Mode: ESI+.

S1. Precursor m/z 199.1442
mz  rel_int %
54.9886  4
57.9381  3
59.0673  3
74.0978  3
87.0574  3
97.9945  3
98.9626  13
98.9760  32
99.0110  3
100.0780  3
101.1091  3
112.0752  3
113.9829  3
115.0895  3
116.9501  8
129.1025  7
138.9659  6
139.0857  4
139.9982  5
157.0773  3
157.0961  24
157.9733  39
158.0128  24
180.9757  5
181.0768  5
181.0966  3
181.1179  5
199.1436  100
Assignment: Fragments with one fitting formula: 74.0978 C4H12N+. Retention 0.1 min.

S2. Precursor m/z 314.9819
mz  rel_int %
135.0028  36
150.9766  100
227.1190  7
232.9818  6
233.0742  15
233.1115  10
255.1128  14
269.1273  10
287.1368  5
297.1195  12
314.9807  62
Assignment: Likely inorganic or metal-containing ion. Retention 0.4 min.

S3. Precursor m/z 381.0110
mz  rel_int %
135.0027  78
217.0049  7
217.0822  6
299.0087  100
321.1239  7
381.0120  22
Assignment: Ranked ion formulas (unconfirmed): C13H9N4O8S+ 0.10. Retention 0.4 min.

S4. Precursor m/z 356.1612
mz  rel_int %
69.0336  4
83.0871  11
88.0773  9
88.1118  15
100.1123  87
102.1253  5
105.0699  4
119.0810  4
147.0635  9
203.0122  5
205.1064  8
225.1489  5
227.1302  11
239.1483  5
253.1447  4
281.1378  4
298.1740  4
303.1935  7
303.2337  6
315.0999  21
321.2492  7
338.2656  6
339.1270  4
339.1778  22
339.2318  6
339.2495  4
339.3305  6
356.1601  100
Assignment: Fragments with one fitting formula: 100.1123 C6H14N+, 88.1118 C5H14N+. Retention 0.5 min.

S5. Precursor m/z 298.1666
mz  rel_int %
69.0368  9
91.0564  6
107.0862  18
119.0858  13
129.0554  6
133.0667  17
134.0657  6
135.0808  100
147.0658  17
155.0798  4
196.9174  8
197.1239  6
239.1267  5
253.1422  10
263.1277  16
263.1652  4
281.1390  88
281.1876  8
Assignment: Likely formula C15H20O5 ([M+NH4]+, ion C15H24NO5+). Retention 0.5 min.

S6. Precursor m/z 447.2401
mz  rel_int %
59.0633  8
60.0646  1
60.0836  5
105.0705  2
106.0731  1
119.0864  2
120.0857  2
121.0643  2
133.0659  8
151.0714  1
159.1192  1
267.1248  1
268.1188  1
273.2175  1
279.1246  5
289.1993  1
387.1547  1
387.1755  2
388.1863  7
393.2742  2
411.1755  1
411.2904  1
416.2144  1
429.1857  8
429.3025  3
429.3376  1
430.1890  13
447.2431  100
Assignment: Fragments with one fitting formula: 119.0864 C9H11+, 105.0705 C8H9+. Retention 0.5 min.

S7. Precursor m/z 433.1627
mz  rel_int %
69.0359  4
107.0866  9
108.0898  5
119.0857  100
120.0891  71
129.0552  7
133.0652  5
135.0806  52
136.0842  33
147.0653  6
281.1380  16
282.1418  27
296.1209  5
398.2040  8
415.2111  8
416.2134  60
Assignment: Fragments with one fitting formula: 119.0857 C9H11+, 107.0866 C8H11+. Retention 0.7 min.

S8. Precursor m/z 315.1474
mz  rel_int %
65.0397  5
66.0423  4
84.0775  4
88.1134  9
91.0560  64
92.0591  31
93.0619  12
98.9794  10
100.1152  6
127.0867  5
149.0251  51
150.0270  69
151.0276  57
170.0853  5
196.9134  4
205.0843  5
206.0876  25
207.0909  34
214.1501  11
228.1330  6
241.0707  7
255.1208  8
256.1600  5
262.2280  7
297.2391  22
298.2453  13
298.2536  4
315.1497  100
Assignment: Fragments with one fitting formula: 88.1134 C5H14N+, 65.0397 C5H5+. Retention 1.1 min.

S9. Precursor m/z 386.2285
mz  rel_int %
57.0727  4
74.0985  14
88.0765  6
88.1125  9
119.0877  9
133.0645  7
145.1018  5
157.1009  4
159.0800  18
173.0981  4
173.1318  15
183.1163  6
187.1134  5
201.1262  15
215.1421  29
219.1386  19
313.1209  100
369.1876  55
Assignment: Fragments with one fitting formula: 145.1018 C11H13+, 88.1125 C5H14N+, 88.0765 C4H10NO+. Retention 1.1 min.

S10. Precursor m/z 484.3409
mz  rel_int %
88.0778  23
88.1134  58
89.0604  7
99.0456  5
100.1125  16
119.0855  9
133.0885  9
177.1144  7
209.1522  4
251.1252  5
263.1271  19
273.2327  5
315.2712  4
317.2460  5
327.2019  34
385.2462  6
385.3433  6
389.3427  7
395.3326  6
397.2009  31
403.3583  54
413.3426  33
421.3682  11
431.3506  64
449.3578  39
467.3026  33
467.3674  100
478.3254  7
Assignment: Fragments with one fitting formula: 119.0855 C9H11+, 100.1125 C6H14N+, 89.0604 C4H9O2+, 88.1134 C5H14N+. Retention 1.1 min.

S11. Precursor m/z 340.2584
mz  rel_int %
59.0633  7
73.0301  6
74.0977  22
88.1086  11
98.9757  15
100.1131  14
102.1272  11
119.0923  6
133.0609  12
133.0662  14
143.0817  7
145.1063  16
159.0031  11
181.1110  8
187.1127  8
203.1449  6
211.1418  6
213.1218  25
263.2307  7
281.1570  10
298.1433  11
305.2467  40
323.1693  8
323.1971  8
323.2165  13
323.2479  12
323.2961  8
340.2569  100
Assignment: Fragments with one fitting formula: 102.1272 C6H16N+, 100.1131 C6H14N+, 74.0977 C4H12N+. Retention 1.2 min.

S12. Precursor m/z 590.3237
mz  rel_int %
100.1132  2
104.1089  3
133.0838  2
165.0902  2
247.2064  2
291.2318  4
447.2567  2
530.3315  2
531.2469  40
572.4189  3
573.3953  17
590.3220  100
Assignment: A weak lead: LPC 22:6, C30H50NO7P, [M+Na]+. This scan alone may not settle the call. Retention 1.3 min.

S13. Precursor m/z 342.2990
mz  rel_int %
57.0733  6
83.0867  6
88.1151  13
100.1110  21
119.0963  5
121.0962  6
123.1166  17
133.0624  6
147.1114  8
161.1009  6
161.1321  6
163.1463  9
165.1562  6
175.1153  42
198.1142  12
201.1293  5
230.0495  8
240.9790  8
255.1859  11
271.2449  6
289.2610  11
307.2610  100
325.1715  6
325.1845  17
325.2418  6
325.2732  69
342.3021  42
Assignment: Mass differences fit NH3 to 325.2732. Ion formula C20H40NO3+; adduct and structure open. Retention 1.3 min.

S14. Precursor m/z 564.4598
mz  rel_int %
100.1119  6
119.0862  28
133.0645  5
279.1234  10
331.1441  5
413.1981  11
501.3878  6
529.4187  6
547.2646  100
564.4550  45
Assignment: Fragments with one fitting formula: 119.0862 C9H11+, 100.1119 C6H14N+. Retention 1.4 min.

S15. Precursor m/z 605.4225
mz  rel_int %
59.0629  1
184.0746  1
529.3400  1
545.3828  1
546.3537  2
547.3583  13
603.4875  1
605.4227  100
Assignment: Ion formula C30H62NaO10+; adduct and structure open. This ion alone may not settle the call. Retention 1.5 min.

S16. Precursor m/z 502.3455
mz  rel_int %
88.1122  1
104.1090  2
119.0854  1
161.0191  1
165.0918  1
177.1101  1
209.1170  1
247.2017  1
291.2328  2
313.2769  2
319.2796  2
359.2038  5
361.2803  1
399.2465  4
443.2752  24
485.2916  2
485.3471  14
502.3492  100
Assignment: Mass differences fit C3H9N to 443.2752. Fragments with one fitting formula: 119.0854 C9H11+. Retention 1.5 min.

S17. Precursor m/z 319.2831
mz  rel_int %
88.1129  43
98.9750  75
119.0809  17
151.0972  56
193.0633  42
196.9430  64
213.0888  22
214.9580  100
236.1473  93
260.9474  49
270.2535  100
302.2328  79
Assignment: Ion formula C18H39O4+; adduct and structure open. This ion alone may not settle the call. Retention 1.8 min.

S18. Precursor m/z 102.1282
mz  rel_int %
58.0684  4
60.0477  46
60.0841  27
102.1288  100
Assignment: Ion formula probably C6H16N+. Retention 1.9 min.

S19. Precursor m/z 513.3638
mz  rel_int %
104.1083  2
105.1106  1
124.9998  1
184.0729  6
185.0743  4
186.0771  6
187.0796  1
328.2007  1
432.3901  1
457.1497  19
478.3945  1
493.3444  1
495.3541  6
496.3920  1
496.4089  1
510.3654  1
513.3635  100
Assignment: Mass differences fit H2O to 495.3541. Ion formula probably C24H54N2O7P+. This ion alone may not settle the call. Retention 1.9 min.

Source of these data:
Organism or sample type: Homo sapiens
Run details: method: reversed-phase LC-MS, positive mode, QTOF; treatment: rest; clinical group: healthy control; material: plasma
Project: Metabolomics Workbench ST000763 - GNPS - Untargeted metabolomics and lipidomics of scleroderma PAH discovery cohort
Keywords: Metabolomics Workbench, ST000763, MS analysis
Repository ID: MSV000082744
